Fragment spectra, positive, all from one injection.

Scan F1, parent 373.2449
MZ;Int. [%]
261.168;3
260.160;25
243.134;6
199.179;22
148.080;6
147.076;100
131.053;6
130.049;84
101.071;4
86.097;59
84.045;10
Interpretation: [M+H]+ of C17H32N4O5; a weak lead is Ile-Ile-Gln, CCC(C)C(N)C(=O)NC(C(=O)NC(CCC(N)=O)C(=O)O)C(C)CC or something close to it. Likely class: Polypeptides. (p = 0.52). RT = 64 s.
Chance of each structure for C17H32N4O5 [M+H]+: 0.12 Leu-Leu-Gln, CC(C)CC(N)C(=O)NC(CC(C)C)C(=O)NC(CCC(N)=O)C(=O)O; 0.09 Ile-Ile-Gln, CCC(C)C(N)C(=O)NC(C(=O)NC(CCC(N)=O)C(=O)O)C(C)CC; 0.08 Leu-Ile-Gln, CCC(C)C(NC(=O)C(N)CC(C)C)C(=O)NC(CCC(N)=O)C(=O)O; 0.07 Ile-Leu-Gln, CCC(C)C(N)C(=O)NC(CC(C)C)C(=O)NC(CCC(N)=O)C(=O)O; 0.64 other
Annotated peaks: 260.160 = C11H22N3O4+; 243.134 = C11H19N2O4+; 147.076 = C5H11N2O3+; 130.049 = C5H8NO3+; 101.071 = C4H9N2O+; 86.097 = C5H12N+; 84.045 = C4H6NO+

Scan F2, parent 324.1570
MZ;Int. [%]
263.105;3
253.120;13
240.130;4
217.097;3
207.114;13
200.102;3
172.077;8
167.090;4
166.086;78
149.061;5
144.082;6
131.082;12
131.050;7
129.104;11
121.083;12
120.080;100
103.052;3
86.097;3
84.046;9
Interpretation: [M+H]+ of C15H21N3O5; probably Ala-Ser-Phe, CC(N)C(=O)NC(CO)C(=O)NC(Cc1ccccc1)C(=O)O or a near isomer. Likely class: Polypeptides. (p = 0.76). RT = 82 s.
Chance of each structure for C15H21N3O5 [M+H]+: 0.76 Ala-Ser-Phe, CC(N)C(=O)NC(CO)C(=O)NC(Cc1ccccc1)C(=O)O; 0.24 other
Annotated peaks: 253.120 = C12H17N2O4+ loss of C3H5NO; 207.114 = C11H15N2O2+; 172.077 = C11H10NO+; 166.086 = C9H12NO2+; 149.061 = C9H9O2+; 144.082 = C10H10N+; 131.082 = C5H11N2O2+; 131.050 = C9H7O+; 84.046 = C4H6NO+

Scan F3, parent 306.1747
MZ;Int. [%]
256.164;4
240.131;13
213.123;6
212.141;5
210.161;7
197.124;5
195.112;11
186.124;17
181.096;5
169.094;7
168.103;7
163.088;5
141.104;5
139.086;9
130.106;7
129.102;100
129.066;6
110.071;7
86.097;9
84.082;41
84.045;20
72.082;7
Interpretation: Low-mass fragments fit 86.097 C5H12N+, 84.082 C5H10N+, 84.045 C4H6NO+, 72.082 C4H10N+. Commonly read as 84.082 (lysine or pipecolate immonium), 84.045 (glutamate or glutamine fragment), though other structures fit. RT = 83 s

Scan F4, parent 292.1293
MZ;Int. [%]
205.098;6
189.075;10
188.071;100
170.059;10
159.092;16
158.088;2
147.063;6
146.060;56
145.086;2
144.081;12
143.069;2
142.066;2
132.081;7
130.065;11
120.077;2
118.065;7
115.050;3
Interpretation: [M+H]+ of C14H17N3O4; a weak lead is NC(CO)C(=O)NC(Cc1c[nH]c2ccccc12)C(=O)O or something close to it. Likely class: Carboxylic acids and derivatives. (p = 0.68). RT = 93 s.
Chance of each structure for C14H17N3O4 [M+H]+: 0.68 NC(CO)C(=O)NC(Cc1c[nH]c2ccccc12)C(=O)O; 0.32 other
Annotated peaks: 205.098 = C11H13N2O2+ loss of C3H5NO2; 188.071 = C11H10NO2+; 170.059 = C11H8NO+; 159.092 = C10H11N2+; 146.060 = C9H8NO+; 144.081 = C10H10N+; 132.081 = C9H10N+; 130.065 = C9H8N+; 118.065 = C8H8N+

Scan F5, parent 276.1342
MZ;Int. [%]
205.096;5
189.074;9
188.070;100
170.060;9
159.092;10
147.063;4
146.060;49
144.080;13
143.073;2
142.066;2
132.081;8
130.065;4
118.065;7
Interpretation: [M+H]+ of C14H17N3O3; probably Alanyl-tryptophan, CC(N)C(=O)NC(Cc1c[nH]c2ccccc12)C(=O)O or a near isomer. Likely class: Carboxylic acids and derivatives. (p = 0.71). RT = 102 s.
Chance of each structure for C14H17N3O3 [M+H]+: 0.71 Alanyl-tryptophan, CC(N)C(=O)NC(Cc1c[nH]c2ccccc12)C(=O)O; 0.29 other
Annotated peaks: 205.096 = C11H13N2O2+ loss of C3H5NO; 188.070 = C11H10NO2+ loss of C3H8N2O; 170.060 = C11H8NO+; 159.092 = C10H11N2+; 146.060 = C9H8NO+; 132.081 = C9H10N+; 130.065 = C9H8N+; 118.065 = C8H8N+

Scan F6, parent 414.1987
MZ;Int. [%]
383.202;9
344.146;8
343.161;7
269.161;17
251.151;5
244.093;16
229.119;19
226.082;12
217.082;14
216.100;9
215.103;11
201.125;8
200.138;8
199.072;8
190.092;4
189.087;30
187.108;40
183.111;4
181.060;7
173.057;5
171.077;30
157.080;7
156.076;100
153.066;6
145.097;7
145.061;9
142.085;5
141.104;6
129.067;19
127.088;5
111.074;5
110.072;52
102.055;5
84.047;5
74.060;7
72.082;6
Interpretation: Low-mass fragments fit 145.097 C6H13N2O2+, 141.104 C7H13N2O+, 102.055 C4H8NO2+, 74.060 C3H8NO+, 72.082 C4H10N+. RT = 127 s

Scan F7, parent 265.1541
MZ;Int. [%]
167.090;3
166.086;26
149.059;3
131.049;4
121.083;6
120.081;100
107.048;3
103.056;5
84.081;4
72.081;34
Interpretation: Ion C14H21N2O3+, likely [M+H]+ of C14H20N2O3; structure open. Likely class: Carboxylic acids and derivatives. (p = 1.00). RT = 132 s.
Chance of each structure for C14H20N2O3 [M+H]+: 0.10 Valylphenylalanine, CC(C)C(N)C(=O)NC(Cc1ccccc1)C(=O)O; 0.90 other
Annotated peaks: 166.086 = C9H12NO2+ loss of C5H9NO; 131.049 = C9H7O+; 103.056 = C8H7+; 84.081 = C5H10N+; 72.081 = C4H10N+

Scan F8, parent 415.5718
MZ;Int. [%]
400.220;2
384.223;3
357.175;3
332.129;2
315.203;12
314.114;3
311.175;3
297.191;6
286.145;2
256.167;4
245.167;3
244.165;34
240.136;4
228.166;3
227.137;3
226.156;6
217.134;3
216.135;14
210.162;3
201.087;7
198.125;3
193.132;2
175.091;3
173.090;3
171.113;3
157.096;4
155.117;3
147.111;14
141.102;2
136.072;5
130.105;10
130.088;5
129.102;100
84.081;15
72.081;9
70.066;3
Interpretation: Low-mass fragments fit 130.088 C6H12NO2+, 84.081 C5H10N+, 72.081 C4H10N+. Commonly read as 84.081 (lysine or pipecolate immonium), though other structures fit. RT = 135 s

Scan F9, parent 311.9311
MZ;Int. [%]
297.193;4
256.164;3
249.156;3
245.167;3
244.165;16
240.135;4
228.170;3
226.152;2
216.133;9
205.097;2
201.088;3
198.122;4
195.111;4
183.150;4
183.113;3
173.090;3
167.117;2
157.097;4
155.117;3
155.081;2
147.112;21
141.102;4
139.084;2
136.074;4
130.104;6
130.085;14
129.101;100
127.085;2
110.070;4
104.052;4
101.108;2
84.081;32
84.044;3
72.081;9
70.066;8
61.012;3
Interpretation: Low-mass fragments fit 84.081 C5H10N+, 72.081 C4H10N+, 70.066 C4H8N+. Commonly read as 84.081 (lysine or pipecolate immonium), though other structures fit. RT = 136 s

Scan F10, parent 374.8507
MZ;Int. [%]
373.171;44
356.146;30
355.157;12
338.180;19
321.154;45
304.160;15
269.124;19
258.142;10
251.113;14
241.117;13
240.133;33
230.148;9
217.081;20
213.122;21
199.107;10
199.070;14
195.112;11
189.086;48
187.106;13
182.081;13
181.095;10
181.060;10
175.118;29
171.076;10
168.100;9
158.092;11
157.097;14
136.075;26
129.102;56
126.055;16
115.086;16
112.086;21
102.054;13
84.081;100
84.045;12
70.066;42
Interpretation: Low-mass fragments fit 115.086 C5H11N2O+, 102.054 C4H8NO2+, 84.081 C5H10N+, 84.045 C4H6NO+, 70.066 C4H8N+. Commonly read as 84.081 (lysine or pipecolate immonium), 70.066 (proline immonium), though other structures fit. RT = 143 s

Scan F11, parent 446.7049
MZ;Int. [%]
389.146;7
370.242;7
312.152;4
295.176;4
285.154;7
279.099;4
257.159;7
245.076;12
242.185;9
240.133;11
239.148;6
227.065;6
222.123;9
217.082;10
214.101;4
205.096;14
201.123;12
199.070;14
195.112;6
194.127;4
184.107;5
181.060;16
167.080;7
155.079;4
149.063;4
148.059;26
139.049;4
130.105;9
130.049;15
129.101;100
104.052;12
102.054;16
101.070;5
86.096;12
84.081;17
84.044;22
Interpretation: Low-mass fragments fit 102.054 C4H8NO2+, 86.096 C5H12N+, 84.081 C5H10N+. Commonly read as 84.081 (lysine or pipecolate immonium), though other structures fit. RT = 145 s

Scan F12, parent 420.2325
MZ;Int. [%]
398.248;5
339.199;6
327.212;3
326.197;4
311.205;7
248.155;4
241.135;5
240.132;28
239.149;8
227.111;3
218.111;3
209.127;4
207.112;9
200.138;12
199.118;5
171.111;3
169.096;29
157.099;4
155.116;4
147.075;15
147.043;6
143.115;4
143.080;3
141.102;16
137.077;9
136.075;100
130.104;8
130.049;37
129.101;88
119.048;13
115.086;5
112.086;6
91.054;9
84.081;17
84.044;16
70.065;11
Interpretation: Low-mass fragments fit 115.086 C5H11N2O+, 84.081 C5H10N+, 70.065 C4H8N+. Commonly read as 84.081 (lysine or pipecolate immonium), though other structures fit. RT = 146 s

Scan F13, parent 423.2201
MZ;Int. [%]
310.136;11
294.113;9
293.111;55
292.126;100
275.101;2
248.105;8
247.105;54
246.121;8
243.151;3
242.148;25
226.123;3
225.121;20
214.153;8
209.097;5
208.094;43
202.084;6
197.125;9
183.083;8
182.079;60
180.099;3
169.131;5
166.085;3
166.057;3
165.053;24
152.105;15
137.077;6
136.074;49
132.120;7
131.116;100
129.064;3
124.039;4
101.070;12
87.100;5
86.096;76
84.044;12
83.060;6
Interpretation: Low-mass fragments fit 101.070 C4H9N2O+, 86.096 C5H12N+. Commonly read as 86.096 (leucine or isoleucine immonium), though other structures fit. RT = 153 s

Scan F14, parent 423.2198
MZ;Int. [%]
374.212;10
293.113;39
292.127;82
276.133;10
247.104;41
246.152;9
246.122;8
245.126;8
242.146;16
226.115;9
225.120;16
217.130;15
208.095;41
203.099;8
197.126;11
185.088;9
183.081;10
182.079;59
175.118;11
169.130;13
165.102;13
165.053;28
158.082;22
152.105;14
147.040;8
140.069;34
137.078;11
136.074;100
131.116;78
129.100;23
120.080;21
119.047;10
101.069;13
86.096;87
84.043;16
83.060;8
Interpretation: Low-mass fragments fit 86.096 C5H12N+. Commonly read as 86.096 (leucine or isoleucine immonium), though other structures fit. RT = 154 s

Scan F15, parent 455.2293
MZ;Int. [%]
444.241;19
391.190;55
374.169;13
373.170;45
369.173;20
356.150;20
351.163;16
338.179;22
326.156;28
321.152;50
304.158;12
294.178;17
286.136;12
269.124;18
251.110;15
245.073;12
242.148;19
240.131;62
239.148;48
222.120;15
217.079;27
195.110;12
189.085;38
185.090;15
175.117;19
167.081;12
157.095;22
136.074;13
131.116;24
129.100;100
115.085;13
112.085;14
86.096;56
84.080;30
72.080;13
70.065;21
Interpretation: Low-mass fragments fit 86.096 C5H12N+, 84.080 C5H10N+, 72.080 C4H10N+, 70.065 C4H8N+. Commonly read as 86.096 (leucine or isoleucine immonium), 84.080 (lysine or pipecolate immonium), 70.065 (proline immonium), though other structures fit. RT = 157 s

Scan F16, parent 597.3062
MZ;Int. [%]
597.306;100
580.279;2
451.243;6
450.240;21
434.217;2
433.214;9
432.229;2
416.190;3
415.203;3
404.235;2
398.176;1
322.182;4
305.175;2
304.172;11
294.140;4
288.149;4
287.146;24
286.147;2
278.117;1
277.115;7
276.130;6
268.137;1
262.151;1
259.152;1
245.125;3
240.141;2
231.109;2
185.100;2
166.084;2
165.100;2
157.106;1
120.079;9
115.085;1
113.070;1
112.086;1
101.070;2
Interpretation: Unknown. RT = 160 s

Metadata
Organism or sample type: Mus musculus
Mass spectrometer: impact
Preparation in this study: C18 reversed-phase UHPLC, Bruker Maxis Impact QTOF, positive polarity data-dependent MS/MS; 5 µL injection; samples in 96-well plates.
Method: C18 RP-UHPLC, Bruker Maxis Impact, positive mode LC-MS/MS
